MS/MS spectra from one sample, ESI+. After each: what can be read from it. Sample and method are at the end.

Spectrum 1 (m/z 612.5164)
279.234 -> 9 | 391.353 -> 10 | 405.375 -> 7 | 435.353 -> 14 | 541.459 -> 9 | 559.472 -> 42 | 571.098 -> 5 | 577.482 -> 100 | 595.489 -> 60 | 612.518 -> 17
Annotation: Likely formula C36H66O6 ([M+NH4]+, ion C36H70NO6+). (p = 0.85). tR 2.2 min.
Peaks: 612.518 C36H70NO6+ (precursor) | 577.482 C36H65O5+ (loss of H2O + NH3) | 559.472 C36H63O4+ (loss of 2 H2O + NH3) | 541.459 C36H61O3+ (loss of H9NO3) | 405.375 C27H49O2+ | 279.234 C18H31O2+

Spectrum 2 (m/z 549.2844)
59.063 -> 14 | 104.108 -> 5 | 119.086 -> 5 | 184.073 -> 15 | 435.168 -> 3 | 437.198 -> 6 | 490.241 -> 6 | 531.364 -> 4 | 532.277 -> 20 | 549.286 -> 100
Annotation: Fragments with one fitting formula: 119.086 C9H11+, 104.108 C5H14NO+. Commonly read as 104.108 (choline), though other structures fit. tR 2.0 min.

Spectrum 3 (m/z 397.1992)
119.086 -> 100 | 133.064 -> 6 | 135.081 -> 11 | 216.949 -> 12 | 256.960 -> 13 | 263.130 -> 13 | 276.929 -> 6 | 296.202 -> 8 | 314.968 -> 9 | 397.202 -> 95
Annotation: Likely formula C24H28O5 ([M+H]+, ion C24H29O5+). A better scan would help confirm this. (p = 0.82). tR 2.2 min.
Peaks: 397.202 C24H29O5+ (precursor) | 263.130 C15H19O4+ (loss of C9H10O) | 135.081 C9H11O+ | 133.064 C9H9O+ | 119.086 C9H11+
Candidates for C24H30O6 [M+H-H2O]+, with the chance of each: Dimethyldibenzylidene sorbitol, Cc1ccc(C2OC3COC(c4ccc(C)c(C)c4)OC3C(C(O)CO)O2)cc1C 17% | Cc1ccc(C)c(C2OC3COC(c4cc(C)ccc4C)OC3C(C(O)CO)O2)c1 4% | other 79%

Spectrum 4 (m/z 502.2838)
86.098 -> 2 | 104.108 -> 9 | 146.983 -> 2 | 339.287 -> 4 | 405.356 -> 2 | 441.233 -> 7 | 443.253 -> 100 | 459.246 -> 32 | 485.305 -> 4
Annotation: Probably LPE 18:1, C23H46NO7P, as [M+Na]+. (p = 0.78). tR 1.9 min.
Peaks: 459.246 C21H41NaO7P+ (loss of C2H5N) | 443.253 C21H41NaO6P+ (loss of C2H5NO) | 104.108 C5H14NO+

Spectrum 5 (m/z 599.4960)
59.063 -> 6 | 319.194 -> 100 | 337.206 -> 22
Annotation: Tentative composition C34H67N2O6+. Another ion of the same compound would help confirm this. tR 1.9 min.

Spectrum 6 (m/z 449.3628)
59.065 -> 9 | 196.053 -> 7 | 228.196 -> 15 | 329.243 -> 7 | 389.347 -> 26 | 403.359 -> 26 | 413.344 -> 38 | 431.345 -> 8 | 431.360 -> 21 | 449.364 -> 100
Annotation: Tentative composition C28H49O4+. Another ion of the same compound would help confirm this. tR 2.0 min.

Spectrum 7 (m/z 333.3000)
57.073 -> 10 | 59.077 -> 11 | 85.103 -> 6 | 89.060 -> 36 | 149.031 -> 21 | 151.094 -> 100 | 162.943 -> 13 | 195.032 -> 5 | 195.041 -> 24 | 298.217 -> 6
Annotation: Tentative composition C19H41O4+. tR 2.3 min.

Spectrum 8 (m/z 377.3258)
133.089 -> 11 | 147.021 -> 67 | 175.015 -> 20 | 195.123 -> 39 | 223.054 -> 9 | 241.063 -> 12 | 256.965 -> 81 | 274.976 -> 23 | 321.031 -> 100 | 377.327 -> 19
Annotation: Tentative composition C21H45O5+. tR 2.2 min.

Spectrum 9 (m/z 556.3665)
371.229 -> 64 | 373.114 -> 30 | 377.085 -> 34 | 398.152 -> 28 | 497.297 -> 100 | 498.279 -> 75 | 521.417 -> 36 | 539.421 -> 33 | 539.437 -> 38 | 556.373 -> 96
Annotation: Tentative composition C28H56NNaO6P+. Another ion of the same compound would help confirm this. tR 2.3 min.

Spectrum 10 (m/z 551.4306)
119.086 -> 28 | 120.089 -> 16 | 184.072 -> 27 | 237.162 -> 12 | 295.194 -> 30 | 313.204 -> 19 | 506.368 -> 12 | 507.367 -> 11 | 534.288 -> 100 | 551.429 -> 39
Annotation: Fragments with one fitting formula: 119.086 C9H11+. tR 2.3 min.

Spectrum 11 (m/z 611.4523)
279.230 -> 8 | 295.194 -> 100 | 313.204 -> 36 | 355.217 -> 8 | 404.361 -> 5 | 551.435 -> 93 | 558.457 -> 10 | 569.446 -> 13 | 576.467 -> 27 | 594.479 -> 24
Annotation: Precursor loses C2H2O to 569.446, C2H4O2 to 551.435. tR 2.3 min.

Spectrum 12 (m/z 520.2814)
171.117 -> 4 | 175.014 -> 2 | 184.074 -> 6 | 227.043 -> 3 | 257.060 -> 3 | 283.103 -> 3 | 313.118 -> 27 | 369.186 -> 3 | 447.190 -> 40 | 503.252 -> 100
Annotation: Candidate ion formulas, none certain: C23H42N3O10+ 0.28. tR 2.0 min.

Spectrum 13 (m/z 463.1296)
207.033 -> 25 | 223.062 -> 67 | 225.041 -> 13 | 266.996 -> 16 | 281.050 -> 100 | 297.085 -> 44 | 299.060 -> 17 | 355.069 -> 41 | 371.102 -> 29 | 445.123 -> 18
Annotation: Precursor loses H2O to 445.123. tR 2.1 min.

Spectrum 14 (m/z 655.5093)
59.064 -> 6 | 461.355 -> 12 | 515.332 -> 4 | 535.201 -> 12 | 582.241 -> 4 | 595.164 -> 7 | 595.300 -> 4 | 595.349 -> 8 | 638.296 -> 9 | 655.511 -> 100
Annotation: Tentative composition C33H71N2O10+. Another ion of the same compound would help confirm this. tR 2.0 min.

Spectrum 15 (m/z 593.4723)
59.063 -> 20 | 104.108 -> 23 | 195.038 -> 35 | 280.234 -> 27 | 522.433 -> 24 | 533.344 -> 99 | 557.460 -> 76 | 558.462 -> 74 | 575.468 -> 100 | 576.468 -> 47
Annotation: The ion is C36H65O6+. A better scan would help confirm this. tR 2.0 min.

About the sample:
Run details: run type: pooled QC; method: positive ion mode
Study: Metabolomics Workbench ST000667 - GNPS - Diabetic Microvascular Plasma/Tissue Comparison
